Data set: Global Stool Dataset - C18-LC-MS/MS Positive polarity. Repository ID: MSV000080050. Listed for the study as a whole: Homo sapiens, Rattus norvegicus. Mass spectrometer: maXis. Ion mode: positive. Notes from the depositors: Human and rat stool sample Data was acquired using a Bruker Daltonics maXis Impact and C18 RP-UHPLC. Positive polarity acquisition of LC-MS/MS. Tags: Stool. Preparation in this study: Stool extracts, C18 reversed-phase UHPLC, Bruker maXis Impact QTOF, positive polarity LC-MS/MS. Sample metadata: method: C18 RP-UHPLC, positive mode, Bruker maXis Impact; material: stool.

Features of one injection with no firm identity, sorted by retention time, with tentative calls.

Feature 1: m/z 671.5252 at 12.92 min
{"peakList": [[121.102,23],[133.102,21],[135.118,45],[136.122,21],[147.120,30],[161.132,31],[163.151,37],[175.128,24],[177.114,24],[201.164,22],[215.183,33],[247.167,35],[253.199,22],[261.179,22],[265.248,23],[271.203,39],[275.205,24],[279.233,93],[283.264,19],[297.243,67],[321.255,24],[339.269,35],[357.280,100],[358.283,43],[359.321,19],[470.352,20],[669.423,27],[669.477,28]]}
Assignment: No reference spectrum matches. No formula scored well. Low-mass fragments fit 161.132 C12H17+, 133.102 C10H13+, 121.102 C9H13+.

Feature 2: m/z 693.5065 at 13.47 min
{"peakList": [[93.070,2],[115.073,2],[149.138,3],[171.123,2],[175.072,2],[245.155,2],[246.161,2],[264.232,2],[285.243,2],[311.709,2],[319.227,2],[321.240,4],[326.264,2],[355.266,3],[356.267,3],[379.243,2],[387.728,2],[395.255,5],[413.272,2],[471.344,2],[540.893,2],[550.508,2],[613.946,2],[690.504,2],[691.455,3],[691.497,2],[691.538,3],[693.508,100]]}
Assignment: Composition C42H70NaO6+; not identified further. This ion alone may not settle the call.

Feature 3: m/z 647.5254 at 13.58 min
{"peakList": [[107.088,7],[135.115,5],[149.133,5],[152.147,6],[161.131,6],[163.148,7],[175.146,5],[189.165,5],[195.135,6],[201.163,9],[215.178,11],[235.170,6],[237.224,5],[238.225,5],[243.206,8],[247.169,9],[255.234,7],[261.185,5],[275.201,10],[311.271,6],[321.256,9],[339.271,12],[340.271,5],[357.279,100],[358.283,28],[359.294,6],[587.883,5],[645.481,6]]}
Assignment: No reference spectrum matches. No formula scored well. Low-mass fragments fit 163.148 C12H19+, 149.133 C11H17+.

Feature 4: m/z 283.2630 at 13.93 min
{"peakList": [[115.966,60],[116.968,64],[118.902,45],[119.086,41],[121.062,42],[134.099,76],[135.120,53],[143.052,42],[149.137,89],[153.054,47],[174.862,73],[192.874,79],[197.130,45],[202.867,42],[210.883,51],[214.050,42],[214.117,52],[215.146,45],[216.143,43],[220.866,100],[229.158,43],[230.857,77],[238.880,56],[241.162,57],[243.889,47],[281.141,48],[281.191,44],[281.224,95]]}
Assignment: Ion formula probably C18H35O2+. Much of the strong signal is not assigned to this ion.
